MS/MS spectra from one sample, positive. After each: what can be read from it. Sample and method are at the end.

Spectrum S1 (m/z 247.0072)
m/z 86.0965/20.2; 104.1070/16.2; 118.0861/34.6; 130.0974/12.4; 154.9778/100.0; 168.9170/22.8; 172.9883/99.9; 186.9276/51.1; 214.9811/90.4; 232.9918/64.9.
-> Precursor loses CH4O to 214.9811. RT 0.4 min.

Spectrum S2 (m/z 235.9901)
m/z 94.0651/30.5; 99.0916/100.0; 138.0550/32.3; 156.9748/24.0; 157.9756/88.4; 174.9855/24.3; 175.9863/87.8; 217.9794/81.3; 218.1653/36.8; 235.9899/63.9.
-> Reads as inorganic or metal-containing ion. RT 0.4 min.

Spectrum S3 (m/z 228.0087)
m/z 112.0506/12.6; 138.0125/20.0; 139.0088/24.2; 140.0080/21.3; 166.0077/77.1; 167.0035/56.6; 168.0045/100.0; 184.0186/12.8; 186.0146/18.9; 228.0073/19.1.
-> Precursor loses CO2 to 184.0186. Formula candidates: C7H6N3O4S+, score 0.09. RT 0.4 min.

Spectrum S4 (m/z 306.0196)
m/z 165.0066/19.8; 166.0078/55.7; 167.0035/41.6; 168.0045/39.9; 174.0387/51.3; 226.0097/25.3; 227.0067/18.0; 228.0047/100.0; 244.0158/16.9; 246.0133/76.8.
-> Unknown. RT 0.4 min.

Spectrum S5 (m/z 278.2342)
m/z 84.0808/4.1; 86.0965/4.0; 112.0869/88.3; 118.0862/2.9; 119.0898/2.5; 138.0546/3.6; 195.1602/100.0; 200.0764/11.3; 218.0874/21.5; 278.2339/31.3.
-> C15H28N5+; most likely C15H27N5 as [M+H]+. No structure assigned. RT 0.4 min.
Fragment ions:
  278.2339: C15H28N5+ (precursor)
  195.1602: C10H19N4+ (loss of C5H9N)
  112.0869: C5H10N3+ (loss of C10H18N2)
  84.0808: C5H10N+ (loss of C10H18N4)

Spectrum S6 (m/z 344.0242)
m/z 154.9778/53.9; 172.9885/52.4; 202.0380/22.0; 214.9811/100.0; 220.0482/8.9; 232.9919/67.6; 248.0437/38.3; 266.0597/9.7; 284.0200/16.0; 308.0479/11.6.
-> Precursor loses HCl to 308.0479, C5H7NO3 to 214.9811. RT 0.4 min.

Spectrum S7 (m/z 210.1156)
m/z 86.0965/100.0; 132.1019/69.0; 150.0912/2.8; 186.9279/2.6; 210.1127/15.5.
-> Formula candidates: C8H20NO3S+, score 0.74. Assuming C8H20NO3S+: fragment formulas: 132.1019 C6H14NO2+, 86.0965 C5H12N+. RT 0.5 min.

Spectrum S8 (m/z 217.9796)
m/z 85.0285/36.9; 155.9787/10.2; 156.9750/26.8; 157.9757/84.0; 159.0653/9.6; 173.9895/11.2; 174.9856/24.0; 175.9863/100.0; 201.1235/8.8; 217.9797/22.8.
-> Reads as inorganic or metal-containing ion. RT 0.4 min.

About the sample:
Species: Tunicata
Mass spectrometer: Q Exactive
Preparation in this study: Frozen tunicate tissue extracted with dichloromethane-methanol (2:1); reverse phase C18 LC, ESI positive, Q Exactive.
Run details: material: tunicate tissue; extract: dichloromethane-methanol (2:1); method: C18 reverse phase, ESI positive, Q Exactive
Study: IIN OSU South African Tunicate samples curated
